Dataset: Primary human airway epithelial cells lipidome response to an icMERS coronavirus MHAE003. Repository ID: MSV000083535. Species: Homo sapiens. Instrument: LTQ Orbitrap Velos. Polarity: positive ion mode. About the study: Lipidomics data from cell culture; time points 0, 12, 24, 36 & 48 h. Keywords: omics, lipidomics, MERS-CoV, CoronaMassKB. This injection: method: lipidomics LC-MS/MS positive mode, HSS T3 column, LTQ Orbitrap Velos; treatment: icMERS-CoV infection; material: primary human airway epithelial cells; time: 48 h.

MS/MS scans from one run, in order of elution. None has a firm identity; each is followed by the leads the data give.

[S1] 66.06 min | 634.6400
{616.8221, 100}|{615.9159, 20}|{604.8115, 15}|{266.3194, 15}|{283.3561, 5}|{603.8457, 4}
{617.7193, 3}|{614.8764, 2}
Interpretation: Best ion formula, uncertain: C42H82NO2+. The selected precursor is its M+2 isotope peak.

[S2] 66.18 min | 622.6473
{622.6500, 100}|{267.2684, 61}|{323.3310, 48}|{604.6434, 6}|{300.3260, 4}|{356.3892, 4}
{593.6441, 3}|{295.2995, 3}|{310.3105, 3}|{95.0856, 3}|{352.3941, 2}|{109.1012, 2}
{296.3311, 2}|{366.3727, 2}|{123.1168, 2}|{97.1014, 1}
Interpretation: Best ion formula, uncertain: C41H84NO2+.
Annotated peaks: 622.6500 C41H84NO2+ (precursor); 356.3892 C23H50NO+; 352.3941 C24H50N+; 323.3310 C22H43O+; 310.3105 C20H40NO+; 300.3260 C19H42NO+; 295.2995 C20H39O+; 267.2684 C18H35O+; 95.0856 C7H11+

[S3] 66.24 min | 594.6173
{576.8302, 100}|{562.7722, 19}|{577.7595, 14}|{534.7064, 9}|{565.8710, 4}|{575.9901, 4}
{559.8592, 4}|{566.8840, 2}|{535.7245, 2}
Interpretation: Reads as inorganic or metal-containing ion.

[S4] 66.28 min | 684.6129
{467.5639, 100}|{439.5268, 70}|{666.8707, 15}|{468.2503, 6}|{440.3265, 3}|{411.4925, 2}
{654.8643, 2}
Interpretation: Ion formula C41H82NO6+; adduct and structure open. A better scan would help confirm this.

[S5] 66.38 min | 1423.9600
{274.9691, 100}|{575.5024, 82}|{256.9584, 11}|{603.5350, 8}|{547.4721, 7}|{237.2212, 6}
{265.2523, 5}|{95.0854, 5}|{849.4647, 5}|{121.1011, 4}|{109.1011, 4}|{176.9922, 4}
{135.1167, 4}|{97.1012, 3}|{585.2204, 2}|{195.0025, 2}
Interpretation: Tentatively the lipid CL 68:4 (C77H142O17P2, [M+Na]+).
Annotated peaks: 274.9691 C3H10NaO9P2+; 265.2523 C18H33O+; 256.9584 C3H8NaO8P2+; 237.2212 C16H29O+; 121.1011 C9H13+; 109.1011 C8H13+; 95.0854 C7H11+

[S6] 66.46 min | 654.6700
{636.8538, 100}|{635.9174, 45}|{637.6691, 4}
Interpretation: Best ion formula, uncertain: C42H86NO3+. The selected precursor is its M+2 isotope peak.

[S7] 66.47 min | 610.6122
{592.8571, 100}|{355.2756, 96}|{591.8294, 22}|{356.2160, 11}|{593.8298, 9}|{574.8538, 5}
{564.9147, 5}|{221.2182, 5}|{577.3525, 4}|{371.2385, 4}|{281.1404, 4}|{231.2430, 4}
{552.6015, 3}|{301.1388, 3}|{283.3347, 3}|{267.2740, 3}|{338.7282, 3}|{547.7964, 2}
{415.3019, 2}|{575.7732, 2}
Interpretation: Ion formula C39H80NO3+; adduct and structure open. A better scan would help confirm this.

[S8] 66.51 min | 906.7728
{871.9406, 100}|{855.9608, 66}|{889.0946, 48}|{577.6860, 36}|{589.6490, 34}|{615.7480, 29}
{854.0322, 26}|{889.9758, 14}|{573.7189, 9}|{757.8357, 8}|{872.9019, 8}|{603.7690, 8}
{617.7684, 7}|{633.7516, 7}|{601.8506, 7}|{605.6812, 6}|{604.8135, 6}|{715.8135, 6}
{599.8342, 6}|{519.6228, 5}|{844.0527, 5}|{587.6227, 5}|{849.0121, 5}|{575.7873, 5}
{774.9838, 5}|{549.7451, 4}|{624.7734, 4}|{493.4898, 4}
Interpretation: Reads as siloxane background ion. A better scan would help confirm this.

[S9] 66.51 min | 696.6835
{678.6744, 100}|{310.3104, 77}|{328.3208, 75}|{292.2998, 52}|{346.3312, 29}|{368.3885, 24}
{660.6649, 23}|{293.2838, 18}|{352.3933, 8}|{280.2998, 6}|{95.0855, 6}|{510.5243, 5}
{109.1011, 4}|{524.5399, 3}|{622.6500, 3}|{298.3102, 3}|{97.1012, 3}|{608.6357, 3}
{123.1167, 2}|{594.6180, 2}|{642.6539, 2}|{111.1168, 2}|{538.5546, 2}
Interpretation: Tentatively the lipid Cer 44:0;O3 (C44H89NO4, [M+H]+).
Annotated peaks: 678.6744 C44H88NO3+ (H2O lost); 660.6649 C44H86NO2+ (2 H2O lost); 510.5243 C33H68NO2+ (C11H22O2 lost); 368.3885 C24H50NO+; 352.3933 C24H50N+; 346.3312 C20H44NO3+; 328.3208 C20H42NO2+; 310.3104 C20H40NO+; 293.2838 C20H37O+; 292.2998 C20H38N+; 280.2998 C19H38N+; 109.1011 C8H13+; 95.0855 C7H11+

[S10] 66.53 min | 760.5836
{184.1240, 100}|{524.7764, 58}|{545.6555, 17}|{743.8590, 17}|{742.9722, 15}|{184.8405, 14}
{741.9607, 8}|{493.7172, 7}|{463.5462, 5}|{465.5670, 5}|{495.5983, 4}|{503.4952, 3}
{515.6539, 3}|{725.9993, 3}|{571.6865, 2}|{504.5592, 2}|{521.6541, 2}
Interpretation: Probably PC 34:1, C42H82NO8P, as [M+H]+.

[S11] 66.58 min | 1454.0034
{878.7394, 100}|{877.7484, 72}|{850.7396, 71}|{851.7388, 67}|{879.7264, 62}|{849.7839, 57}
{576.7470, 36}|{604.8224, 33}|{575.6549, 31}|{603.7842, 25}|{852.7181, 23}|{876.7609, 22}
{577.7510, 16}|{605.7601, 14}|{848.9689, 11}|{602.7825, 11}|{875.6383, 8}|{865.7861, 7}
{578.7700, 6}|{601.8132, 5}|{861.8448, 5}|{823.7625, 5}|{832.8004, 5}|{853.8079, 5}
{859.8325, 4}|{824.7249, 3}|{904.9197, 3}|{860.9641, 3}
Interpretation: Best ion formula, uncertain: C79H146NaO17P2+. The selected precursor is its M+2 isotope peak.

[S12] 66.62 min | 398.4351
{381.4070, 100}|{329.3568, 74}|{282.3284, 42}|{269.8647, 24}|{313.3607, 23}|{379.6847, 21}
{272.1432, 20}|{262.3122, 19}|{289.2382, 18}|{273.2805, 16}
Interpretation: Best ion formula, uncertain: C26H56NO+. Much of the strong signal is not assigned to this ion.

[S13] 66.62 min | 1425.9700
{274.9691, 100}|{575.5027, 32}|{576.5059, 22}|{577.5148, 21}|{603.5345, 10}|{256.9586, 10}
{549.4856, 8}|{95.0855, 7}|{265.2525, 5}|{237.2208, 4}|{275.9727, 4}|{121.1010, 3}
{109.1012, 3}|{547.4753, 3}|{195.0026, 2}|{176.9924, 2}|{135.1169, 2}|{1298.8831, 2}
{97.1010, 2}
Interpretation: Tentatively the lipid CL 68:3 (C77H144O17P2, [M+Na]+).
Annotated peaks: 274.9691 C3H10NaO9P2+; 265.2525 C18H33O+; 256.9586 C3H8NaO8P2+; 95.0855 C7H11+

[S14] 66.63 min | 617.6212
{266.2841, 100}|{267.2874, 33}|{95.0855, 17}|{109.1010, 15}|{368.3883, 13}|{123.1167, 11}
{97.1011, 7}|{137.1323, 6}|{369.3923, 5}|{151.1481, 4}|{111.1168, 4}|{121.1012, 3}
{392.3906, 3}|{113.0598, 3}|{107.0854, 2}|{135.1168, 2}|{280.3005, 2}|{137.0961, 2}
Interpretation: Fragments with one fitting formula: 137.1323 C10H17+, 123.1167 C9H15+, 109.1010 C8H13+, 97.1011 C7H13+, 95.0855 C7H11+.

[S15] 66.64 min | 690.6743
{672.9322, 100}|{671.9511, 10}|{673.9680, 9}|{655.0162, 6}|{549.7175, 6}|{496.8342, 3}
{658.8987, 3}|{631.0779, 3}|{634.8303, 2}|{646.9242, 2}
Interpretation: Reads as inorganic or metal-containing ion.

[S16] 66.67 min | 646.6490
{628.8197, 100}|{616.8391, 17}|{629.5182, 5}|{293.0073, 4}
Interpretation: Reads as inorganic or metal-containing ion. A better scan would help confirm this.

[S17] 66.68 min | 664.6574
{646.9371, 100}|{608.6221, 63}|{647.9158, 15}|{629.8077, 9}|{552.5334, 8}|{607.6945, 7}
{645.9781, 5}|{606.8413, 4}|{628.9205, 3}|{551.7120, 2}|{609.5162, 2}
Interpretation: Reads as inorganic or metal-containing ion.

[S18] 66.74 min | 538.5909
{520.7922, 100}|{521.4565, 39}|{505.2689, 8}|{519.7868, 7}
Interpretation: Best ion formula, uncertain: C36H76NO+.

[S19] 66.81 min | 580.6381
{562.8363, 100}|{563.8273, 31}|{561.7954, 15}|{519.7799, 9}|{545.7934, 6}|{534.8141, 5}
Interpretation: Ion formula C39H82NO+; adduct and structure open. A better scan would help confirm this.
